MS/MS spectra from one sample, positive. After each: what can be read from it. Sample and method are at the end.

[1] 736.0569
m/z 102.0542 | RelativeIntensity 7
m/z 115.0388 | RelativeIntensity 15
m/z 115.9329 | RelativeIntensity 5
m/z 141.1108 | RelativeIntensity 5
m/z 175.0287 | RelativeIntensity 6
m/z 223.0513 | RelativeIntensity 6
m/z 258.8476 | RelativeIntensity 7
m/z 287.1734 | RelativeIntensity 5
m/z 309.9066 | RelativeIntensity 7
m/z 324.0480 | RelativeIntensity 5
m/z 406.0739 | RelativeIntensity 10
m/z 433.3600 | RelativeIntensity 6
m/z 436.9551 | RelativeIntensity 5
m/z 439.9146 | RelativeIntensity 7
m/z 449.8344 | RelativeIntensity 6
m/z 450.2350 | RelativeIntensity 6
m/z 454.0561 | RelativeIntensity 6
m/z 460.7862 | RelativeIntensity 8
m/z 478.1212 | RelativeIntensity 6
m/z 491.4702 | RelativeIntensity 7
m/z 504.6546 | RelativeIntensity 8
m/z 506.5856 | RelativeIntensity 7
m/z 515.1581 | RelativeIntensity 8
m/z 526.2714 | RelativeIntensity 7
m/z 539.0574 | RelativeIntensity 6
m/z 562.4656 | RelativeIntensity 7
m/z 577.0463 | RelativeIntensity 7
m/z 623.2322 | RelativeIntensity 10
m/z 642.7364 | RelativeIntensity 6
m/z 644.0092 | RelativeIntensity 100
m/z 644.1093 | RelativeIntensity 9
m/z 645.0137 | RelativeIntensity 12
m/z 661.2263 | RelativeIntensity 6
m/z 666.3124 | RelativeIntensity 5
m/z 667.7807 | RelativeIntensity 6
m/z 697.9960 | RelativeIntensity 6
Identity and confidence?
Low-mass fragments fit 115.0388 C5H7O3+, 102.0542 C4H8NO2+. Elutes at 3.1 min.

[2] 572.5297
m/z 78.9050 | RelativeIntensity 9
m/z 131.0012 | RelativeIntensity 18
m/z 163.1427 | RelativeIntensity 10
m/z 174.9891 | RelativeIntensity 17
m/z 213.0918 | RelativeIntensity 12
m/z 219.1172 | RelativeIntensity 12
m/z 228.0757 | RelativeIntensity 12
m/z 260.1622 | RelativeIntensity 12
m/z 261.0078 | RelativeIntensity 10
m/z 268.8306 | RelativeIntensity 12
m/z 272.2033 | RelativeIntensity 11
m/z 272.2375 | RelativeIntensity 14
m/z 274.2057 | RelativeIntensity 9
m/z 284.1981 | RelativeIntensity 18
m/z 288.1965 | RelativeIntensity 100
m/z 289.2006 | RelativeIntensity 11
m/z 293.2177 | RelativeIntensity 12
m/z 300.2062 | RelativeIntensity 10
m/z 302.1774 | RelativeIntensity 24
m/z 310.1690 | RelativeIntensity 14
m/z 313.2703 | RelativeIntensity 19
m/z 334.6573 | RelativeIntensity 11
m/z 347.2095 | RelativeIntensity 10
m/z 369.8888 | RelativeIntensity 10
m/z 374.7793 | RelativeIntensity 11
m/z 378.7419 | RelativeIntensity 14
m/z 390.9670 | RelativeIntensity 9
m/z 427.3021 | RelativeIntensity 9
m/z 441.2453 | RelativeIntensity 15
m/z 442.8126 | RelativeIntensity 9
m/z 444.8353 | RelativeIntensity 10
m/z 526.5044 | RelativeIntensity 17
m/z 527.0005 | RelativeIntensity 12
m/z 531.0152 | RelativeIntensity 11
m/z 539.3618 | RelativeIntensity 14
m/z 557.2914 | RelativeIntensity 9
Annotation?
Tentative formulas, best first: C34H70NO5+ (49% of fragment height). Elutes at 6.3 min.

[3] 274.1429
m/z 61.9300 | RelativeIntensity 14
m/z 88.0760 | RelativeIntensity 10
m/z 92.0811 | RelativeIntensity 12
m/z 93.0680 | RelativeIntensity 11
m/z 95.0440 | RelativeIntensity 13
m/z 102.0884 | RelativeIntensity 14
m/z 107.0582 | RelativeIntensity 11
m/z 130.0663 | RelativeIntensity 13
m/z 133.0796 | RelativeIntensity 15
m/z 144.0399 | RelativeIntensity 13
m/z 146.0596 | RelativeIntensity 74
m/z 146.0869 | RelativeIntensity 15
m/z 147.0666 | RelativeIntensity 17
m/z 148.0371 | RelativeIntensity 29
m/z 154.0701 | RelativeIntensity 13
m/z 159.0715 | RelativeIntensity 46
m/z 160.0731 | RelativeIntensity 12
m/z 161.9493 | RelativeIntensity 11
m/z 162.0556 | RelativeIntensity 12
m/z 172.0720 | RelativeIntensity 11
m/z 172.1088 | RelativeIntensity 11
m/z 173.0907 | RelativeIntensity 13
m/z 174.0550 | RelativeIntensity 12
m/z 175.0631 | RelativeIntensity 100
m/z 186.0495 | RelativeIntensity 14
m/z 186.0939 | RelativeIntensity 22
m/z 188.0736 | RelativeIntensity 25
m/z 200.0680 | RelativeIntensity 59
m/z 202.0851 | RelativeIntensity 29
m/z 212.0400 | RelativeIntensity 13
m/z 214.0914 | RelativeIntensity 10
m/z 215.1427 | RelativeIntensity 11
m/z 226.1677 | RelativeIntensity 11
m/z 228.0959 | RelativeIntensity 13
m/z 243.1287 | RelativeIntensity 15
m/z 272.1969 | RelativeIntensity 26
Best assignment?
Assigned ions: 215.1427 C15H19O+, 202.0851 C12H12NO2+, 174.0550 C10H8NO2+, 162.0556 C9H8NO2+, 146.0596 C9H8NO+, 130.0663 C9H8N+. Ion C16H20NO3+, likely [M+H]+ of C16H19NO3; structure open. Much of the strong signal is not assigned to this ion. Elutes at 9.0 min.

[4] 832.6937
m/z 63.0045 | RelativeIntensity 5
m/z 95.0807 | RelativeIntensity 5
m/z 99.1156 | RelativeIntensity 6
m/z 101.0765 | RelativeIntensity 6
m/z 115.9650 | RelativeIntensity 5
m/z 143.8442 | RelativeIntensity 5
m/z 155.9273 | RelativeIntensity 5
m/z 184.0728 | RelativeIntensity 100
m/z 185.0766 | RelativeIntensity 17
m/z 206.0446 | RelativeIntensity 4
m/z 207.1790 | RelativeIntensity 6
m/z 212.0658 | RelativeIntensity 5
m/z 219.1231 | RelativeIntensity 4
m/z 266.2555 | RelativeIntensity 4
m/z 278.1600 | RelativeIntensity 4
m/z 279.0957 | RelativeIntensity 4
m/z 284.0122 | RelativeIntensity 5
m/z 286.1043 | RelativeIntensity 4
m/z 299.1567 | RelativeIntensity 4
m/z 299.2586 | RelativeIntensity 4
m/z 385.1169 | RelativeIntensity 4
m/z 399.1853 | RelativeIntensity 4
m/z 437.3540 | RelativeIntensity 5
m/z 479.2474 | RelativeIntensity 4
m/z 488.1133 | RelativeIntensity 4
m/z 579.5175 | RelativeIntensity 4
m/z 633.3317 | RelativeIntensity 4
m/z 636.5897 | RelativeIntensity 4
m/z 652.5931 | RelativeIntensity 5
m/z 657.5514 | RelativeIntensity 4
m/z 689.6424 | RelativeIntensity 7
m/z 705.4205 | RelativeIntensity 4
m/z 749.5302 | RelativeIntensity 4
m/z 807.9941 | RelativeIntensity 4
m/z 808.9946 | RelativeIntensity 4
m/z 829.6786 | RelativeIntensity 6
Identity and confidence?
Tentatively the lipid SM 42:1;O3 (C47H95N2O7P, [M+H]+). The selected precursor is its M+1 isotope peak. Elutes at 9.5 min.

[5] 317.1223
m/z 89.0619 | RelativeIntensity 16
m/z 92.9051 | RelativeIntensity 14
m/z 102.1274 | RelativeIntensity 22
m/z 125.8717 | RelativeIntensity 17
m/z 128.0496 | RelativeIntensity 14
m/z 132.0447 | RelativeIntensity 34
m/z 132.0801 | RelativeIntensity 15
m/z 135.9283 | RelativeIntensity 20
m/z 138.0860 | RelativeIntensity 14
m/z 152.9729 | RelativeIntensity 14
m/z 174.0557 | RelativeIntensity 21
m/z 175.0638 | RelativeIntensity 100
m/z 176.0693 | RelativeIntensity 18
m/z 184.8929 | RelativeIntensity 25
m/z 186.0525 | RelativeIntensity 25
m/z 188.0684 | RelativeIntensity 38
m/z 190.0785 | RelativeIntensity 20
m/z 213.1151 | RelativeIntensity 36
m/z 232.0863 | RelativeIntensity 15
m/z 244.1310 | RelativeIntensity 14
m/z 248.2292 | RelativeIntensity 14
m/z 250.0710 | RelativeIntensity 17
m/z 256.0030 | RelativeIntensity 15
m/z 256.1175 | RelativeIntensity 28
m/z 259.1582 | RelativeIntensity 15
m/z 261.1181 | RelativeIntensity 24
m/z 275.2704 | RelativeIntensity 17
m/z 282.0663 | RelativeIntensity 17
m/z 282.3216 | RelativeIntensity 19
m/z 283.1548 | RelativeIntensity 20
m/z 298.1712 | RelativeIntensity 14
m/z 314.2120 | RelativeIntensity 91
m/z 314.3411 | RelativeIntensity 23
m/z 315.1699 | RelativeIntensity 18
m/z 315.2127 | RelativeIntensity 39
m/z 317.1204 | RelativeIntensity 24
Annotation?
Low-mass fragments fit 128.0496 C9H6N+, 102.1274 C6H16N+. Elutes at 11.7 min.

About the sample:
Organism listed for the study: Homo sapiens
Acquired on: maXis
Preparation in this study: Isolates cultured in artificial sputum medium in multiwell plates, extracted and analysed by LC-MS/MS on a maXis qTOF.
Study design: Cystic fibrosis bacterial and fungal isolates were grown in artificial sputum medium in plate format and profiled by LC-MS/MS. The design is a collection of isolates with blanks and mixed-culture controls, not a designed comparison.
Material: culture
Medium: artificial sputum medium
Data set: CF Strains ASM Media
Accession: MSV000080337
